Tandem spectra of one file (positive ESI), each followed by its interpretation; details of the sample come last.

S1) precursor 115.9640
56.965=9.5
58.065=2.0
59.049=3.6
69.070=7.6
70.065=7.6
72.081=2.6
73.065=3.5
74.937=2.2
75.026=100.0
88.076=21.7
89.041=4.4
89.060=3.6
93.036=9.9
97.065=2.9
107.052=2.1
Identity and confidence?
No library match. No confident formula. tR 459 s.

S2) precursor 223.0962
67.054=4.5 [C5H7+]
69.034=4.7 [C4H5O+]
73.065=3.1
95.049=9.6 [C6H7O+]
97.969=2.2
113.964=3.4
126.019=3.5
129.138=12.4
137.964=2.6
141.958=4.8
149.023=100.0 [C8H5O3+ (C4H10O lost)]
150.026=3.8
177.054=13.2 [C10H9O3+ (C2H6O lost)]
179.033=2.0
182.962=2.2
Which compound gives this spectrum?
Likely Diethyl phthalate, CCOC(=O)c1ccccc1C(=O)OCC (C12H14O4, [M+H]+). Class: Benzene and substituted derivatives. tR 460 s.
Ranked candidates for C12H14O4 [M+H]+: Diethyl phthalate, CCOC(=O)c1ccccc1C(=O)OCC 0.77; something else 0.23

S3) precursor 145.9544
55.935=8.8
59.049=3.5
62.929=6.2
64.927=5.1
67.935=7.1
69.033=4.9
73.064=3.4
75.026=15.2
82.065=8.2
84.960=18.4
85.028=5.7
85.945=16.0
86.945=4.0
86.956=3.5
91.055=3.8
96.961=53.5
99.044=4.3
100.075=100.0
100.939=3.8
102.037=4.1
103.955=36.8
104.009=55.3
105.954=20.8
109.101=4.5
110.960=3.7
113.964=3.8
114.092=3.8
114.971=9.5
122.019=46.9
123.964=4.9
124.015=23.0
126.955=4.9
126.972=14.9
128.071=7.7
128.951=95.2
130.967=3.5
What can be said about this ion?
Reads as inorganic or metal-containing ion. tR 461 s.

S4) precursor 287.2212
63.000=5.9
69.070=42.6 [C5H9+]
71.976=4.4
80.090=4.6
91.054=7.9 [C7H7+]
95.049=10.0 [C6H7O+]
98.984=7.4
107.049=20.5 [C7H7O+]
111.116=30.5 [C8H15+]
119.085=100.0 [C9H11+]
125.000=12.1
135.080=35.1 [C9H11O+]
138.900=6.3
160.976=8.2
202.926=6.2
208.760=6.1
Annotation?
Likely 2,2,4-Trimethyl-1,3-pentadienol diisobutyrate, CC(C)C(=O)OCC(C)(C)C(OC(=O)C(C)C)C(C)C (C16H30O4, [M+H]+). tR 464 s.
Ranked candidates for C16H30O4 [M+H]+: 2,2,4-Trimethyl-1,3-pentadienol diisobutyrate, CC(C)C(=O)OCC(C)(C)C(OC(=O)C(C)C)C(C)C 0.80; something else 0.20

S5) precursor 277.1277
111.008=5.3 [C5H3O3+]
115.039=26.9 [C5H7O3+]
129.018=21.8 [C5H5O4+]
133.050=5.5 [C5H9O4+]
139.003=3.6
157.049=100.0 [C7H9O4+]
158.053=3.6
195.912=11.6
213.922=10.6
235.870=4.1
What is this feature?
[M+H]+ of C12H20O7; best candidate, uncertain: Triethyl citrate, CCOC(=O)CC(O)(CC(=O)OCC)C(=O)OCC. Class: Carboxylic acids and derivatives. tR 464 s.
Ranked candidates for C12H20O7 [M+H]+: Triethyl citrate, CCOC(=O)CC(O)(CC(=O)OCC)C(=O)OCC 0.62; triethyl 1-hydroxypropane-1,2,3-tricarboxylate, CCOC(=O)CC(C(=O)OCC)C(O)C(=O)OCC 0.03; 2,5-diethoxy-3-ethoxycarbonyl-5-oxopentanoic acid, CCOC(=O)CC(C(=O)OCC)C(OCC)C(=O)O 0.03; something else 0.32

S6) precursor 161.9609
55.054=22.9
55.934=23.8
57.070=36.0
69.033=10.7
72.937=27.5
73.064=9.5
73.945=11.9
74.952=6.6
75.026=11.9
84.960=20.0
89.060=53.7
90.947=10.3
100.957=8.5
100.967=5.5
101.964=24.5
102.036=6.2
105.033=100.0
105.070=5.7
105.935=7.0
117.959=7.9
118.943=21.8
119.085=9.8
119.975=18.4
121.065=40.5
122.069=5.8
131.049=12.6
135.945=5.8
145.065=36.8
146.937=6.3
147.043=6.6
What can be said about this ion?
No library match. No confident formula. tR 467 s.

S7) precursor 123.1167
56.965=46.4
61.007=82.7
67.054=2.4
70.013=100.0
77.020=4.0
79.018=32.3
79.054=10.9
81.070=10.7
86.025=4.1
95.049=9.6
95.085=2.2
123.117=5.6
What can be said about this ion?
Best ion formula, uncertain: C9H15+. Possibly formed in the source. Some main peaks are unassigned, so the spectrum may be mixed. tR 467 s.

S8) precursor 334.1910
80.028=2.4
96.024=3.2
239.081=2.9
266.128=4.1 [C16H16N3O+ (C5H8 lost)]
269.183=3.1
306.195=13.6 [C20H24N3+ (CO lost)]
334.190=100.0 [C21H24N3O+ (precursor)]
Identity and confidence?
Best ion formula, uncertain: C21H24N3O+. tR 468 s.

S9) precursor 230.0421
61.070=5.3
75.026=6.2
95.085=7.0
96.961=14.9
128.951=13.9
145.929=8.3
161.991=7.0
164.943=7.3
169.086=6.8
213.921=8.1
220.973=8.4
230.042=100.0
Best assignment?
Reads as inorganic or metal-containing ion. This scan alone may not settle the call. tR 470 s.

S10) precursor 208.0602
59.049=1.8
69.033=11.5 [C4H5O+]
73.065=5.0
81.033=1.4 [C5H5O+]
83.049=0.8 [C5H7O+]
84.960=6.2
100.039=3.1 [C4H6NO2+]
109.028=0.8 [C6H5O2+ (C4H5NO2 lost)]
110.023=10.8 [C5H4NO2+ (C5H6O2 lost)]
125.023=0.6 [C6H5O3+ (C4H5NO lost)]
125.986=0.9
126.018=6.1 [C5H4NO3+ (C5H6O lost)]
137.059=0.8 [C8H9O2+ (C2HNO2 lost)]
144.029=2.9 [C5H6NO4+ (C5H4 lost)]
152.070=1.7 [C8H10NO2+ (C2O2 lost)]
162.055=1.2 [C9H8NO2+ (CH2O2 lost)]
208.060=100.0 [C10H10NO4+ (precursor)]
Which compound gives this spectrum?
Ion C10H10NO4+, likely [M+H]+ of C10H9NO4; structure open. tR 474 s.
Ranked candidates for C10H9NO4 [M+H]+: Pyranonigrin S, CC=Cc1oc2c(c(=O)c1O)C(=O)NC2 0.41; CC=Cc1oc2c(c(=O)c1O)NCC2=O 0.04; something else 0.55

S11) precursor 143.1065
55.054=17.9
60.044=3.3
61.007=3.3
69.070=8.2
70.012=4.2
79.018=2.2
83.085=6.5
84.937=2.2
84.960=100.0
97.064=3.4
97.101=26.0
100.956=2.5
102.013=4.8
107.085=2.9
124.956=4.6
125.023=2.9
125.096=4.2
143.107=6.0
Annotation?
Ion C8H15O2+, likely [M+H]+ of C8H14O2; structure open. Some main peaks are unassigned, so the spectrum may be mixed. tR 476 s.

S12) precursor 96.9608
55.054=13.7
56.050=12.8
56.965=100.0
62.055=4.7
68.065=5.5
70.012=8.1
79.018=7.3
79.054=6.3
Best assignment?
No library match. No confident formula. tR 477 s.

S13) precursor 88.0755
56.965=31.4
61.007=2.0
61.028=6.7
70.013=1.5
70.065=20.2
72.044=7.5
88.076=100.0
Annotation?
Ion C4H10NO+, likely [M+H]+ of C4H9NO; structure open. tR 478 s.

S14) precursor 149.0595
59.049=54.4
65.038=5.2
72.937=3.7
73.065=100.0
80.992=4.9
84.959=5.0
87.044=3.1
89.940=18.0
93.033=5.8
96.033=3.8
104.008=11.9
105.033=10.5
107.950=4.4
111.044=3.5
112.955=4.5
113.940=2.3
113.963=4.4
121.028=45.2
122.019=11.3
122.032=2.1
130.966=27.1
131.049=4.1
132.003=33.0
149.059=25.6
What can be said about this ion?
The ion is C9H9O2+. tR 478 s.

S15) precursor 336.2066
66.987=1.7
88.017=1.9
97.975=1.8
149.023=3.1
169.163=1.8
291.184=2.4 [C20H23N2+ (CH3NO lost)]
304.740=2.1
308.211=10.2 [C20H26N3+ (CO lost)]
336.206=100.0 [C21H26N3O+ (precursor)]
Best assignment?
Best ion formula, uncertain: C21H26N3O+. tR 480 s.
Ranked candidates for C21H25N3O [M+H]+: CC1(C)c2[nH]c3ccccc3c2CC23CN4CCCC4(CC21)C(=O)N3 0.46; something else 0.54

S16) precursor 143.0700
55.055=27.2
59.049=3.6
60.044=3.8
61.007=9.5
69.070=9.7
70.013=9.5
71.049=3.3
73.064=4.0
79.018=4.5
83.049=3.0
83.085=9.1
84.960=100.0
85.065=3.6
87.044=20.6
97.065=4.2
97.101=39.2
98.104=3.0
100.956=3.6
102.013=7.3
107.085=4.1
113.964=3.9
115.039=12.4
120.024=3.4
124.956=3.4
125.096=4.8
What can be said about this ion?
Ion C7H11O3+, likely [M+H]+ of C7H10O3; structure open. Some main peaks are unassigned, so the spectrum may be mixed. tR 480 s.

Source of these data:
Organisms in the study include: Aspergillaceae sp., Meruliaceae sp.
MS platform: Q Exactive Plus
Extract: ethanol swab extract
Material: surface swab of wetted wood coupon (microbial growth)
Method: reverse phase LC-MS/MS, Q Exactive Plus
Dataset: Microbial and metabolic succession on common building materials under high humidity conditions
Tags: metabolomics, built environment, wood
